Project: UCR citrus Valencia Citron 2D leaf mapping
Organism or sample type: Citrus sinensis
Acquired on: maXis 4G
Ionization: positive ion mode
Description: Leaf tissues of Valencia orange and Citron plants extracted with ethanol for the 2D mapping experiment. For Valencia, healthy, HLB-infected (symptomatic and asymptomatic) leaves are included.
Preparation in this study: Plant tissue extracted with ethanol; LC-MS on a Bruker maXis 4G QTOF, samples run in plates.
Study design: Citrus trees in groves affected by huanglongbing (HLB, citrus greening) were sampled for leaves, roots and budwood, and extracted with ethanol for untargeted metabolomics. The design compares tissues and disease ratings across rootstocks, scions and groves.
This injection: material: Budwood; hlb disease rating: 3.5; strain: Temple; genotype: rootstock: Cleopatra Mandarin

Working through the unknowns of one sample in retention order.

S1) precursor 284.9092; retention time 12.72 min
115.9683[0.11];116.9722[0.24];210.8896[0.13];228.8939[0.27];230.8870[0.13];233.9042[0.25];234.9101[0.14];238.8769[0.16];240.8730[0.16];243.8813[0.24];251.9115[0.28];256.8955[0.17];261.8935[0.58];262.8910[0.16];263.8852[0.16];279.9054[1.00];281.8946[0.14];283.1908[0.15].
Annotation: Reads as inorganic or metal-containing ion. A better scan would help confirm this. Estimated probability 0.76.

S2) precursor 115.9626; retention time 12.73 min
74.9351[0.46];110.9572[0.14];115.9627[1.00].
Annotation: Reads as inorganic or metal-containing ion. A better scan would help confirm this. Estimated probability 0.73.

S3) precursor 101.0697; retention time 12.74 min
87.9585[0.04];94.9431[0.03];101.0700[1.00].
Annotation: Tentative composition C4H9N2O+. A better scan would help confirm this.

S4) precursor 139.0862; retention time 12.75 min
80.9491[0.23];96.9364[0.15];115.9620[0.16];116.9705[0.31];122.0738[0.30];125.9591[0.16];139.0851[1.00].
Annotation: Tentative composition C7H11N2O+. A better scan would help confirm this.

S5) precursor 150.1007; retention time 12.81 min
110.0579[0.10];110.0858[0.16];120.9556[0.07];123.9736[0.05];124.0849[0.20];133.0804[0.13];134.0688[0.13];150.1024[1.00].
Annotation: Tentative composition C8H12N3+. A better scan would help confirm this.

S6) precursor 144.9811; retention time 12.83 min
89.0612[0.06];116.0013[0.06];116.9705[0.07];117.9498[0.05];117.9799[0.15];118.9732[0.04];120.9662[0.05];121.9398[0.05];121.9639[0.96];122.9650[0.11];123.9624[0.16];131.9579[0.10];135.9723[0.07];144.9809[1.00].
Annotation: Reads as inorganic or metal-containing ion. Estimated probability 0.80.

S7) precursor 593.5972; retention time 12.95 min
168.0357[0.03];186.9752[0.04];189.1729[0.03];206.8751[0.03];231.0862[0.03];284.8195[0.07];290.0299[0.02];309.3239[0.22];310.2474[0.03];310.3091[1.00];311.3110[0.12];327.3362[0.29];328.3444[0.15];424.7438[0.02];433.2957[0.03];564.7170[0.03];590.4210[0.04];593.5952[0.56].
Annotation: Tentatively CCCCCCCCCCCCCCCCCC(=O)NCCNC(=O)CCCCCCCCCCCCCCCCC or a related isomer (C38H76N2O2, [M+H]+). A better scan would help confirm this. Estimated probability 0.57.
Possible structures for C38H76N2O2 [M+H]+ (probability): CCCCCCCCCCCCCCCCCC(=O)NCCNC(=O)CCCCCCCCCCCCCCCCC: 0.57; N-(2-aminoethyl)-N-octadecanoyloctadecanamide, CCCCCCCCCCCCCCCCCC(=O)N(CCN)C(=O)CCCCCCCCCCCCCCCCC: 0.04; none of these: 0.39

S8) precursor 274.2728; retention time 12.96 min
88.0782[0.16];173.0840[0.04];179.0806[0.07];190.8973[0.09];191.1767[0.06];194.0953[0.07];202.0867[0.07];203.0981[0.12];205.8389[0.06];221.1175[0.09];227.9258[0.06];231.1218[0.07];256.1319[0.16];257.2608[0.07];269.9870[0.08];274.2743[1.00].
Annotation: Tentative composition C16H36NO2+.

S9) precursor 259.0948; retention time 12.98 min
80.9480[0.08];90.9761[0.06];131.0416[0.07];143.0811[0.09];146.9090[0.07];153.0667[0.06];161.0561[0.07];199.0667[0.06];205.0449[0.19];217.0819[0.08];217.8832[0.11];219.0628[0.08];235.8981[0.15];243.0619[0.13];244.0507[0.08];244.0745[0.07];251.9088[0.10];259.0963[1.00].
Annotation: Ion formula C15H15O4+; adduct and structure open. A better scan would help confirm this.

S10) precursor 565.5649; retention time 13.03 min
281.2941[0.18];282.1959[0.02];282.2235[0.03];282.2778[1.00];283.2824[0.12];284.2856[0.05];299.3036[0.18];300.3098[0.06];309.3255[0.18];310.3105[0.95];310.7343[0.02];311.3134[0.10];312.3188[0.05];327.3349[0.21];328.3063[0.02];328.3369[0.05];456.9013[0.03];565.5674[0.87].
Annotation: Assigned ions: 327.3349 C20H43N2O+, 310.3105 C20H40NO+, 282.2778 C18H36NO+. [M+H]+ of C36H72N2O2; probably N-[2-(hexadecanoylamino)ethyl]octadecanamide, CCCCCCCCCCCCCCCCCC(=O)NCCNC(=O)CCCCCCCCCCCCCCC or a near isomer. Estimated probability 0.72.
Possible structures for C36H72N2O2 [M+H]+ (probability): N-[2-(hexadecanoylamino)ethyl]octadecanamide, CCCCCCCCCCCCCCCCCC(=O)NCCNC(=O)CCCCCCCCCCCCCCC: 0.72; none of these: 0.28

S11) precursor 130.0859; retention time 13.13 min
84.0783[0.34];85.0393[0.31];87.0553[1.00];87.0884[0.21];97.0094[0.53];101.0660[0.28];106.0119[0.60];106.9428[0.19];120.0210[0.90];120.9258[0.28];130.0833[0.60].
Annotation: Ion formula C6H12NO2+; adduct and structure open.

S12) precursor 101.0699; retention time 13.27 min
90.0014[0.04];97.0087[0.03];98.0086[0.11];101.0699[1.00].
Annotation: Tentative composition C4H9N2O+. A better scan would help confirm this.

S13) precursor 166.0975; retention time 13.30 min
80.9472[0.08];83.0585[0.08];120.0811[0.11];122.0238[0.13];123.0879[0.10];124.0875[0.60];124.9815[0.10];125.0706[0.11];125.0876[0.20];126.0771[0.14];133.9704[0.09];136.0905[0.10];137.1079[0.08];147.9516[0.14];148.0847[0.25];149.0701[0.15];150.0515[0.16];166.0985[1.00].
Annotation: Mass differences fit NH3 to 149.0701, C2H2O to 124.0875. By mass alone: 120.0811 C8H10N+. Often a marker: 120.0811 (phenylalanine immonium); isomers are possible. No formula scored well. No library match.

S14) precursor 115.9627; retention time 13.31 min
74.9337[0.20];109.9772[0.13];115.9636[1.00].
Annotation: Reads as inorganic or metal-containing ion. A better scan would help confirm this. Estimated probability 0.74.

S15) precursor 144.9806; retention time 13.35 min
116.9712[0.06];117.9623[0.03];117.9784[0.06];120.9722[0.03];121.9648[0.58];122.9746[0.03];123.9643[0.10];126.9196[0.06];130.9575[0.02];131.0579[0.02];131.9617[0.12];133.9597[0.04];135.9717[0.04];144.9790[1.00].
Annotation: Reads as inorganic or metal-containing ion. Estimated probability 0.80.

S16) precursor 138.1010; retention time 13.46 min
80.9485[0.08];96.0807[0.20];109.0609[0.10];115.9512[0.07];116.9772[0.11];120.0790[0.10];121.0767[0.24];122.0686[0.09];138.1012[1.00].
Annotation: Tentative composition C7H12N3+. A better scan would help confirm this.

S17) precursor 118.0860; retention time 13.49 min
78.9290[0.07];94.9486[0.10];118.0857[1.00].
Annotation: Tentative composition C5H12NO2+. A better scan would help confirm this.

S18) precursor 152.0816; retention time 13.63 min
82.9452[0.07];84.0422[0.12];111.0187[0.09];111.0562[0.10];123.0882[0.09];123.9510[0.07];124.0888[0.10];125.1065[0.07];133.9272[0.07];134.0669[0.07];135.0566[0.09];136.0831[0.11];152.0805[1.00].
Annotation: Tentative composition C7H10N3O+. A better scan would help confirm this.

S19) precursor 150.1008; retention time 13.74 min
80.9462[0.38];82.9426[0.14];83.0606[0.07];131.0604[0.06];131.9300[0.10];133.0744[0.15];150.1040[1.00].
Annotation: Mass differences fit NH3 to 133.0744. By mass alone: 83.0606 C4H7N2+. No formula scored well. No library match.

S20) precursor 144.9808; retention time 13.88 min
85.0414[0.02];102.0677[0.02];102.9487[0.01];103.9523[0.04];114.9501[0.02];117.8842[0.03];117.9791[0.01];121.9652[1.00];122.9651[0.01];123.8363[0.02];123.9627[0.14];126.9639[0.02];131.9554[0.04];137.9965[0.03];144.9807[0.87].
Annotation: Reads as inorganic or metal-containing ion. A better scan would help confirm this. Estimated probability 0.76.

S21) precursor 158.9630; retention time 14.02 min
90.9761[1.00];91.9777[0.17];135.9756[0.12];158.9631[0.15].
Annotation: Likely salt cluster ion: C2H2O4Na3+. A better scan would help confirm this. Estimated probability 0.88.

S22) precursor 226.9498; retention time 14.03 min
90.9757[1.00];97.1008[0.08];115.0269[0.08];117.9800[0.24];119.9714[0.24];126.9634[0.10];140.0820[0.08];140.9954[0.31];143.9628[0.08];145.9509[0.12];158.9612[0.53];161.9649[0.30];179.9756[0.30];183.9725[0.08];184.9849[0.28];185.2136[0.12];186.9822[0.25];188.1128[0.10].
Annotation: Reads as inorganic or metal-containing ion. A better scan would help confirm this. Estimated probability 0.78.

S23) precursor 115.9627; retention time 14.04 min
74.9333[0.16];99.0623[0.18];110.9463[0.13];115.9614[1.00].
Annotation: Reads as inorganic or metal-containing ion. A better scan would help confirm this. Estimated probability 0.75.

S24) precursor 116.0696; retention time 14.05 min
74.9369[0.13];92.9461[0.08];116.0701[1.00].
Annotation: Tentative composition C5H10NO2+.

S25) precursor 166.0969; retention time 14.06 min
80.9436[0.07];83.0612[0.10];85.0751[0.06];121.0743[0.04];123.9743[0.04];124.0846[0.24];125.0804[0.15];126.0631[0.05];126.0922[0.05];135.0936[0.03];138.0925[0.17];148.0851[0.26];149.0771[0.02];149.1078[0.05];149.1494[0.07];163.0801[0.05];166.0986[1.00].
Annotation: Mass differences fit H2O to 148.0851. By mass alone: 85.0751 C4H9N2+, 83.0612 C4H7N2+. No formula scored well. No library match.
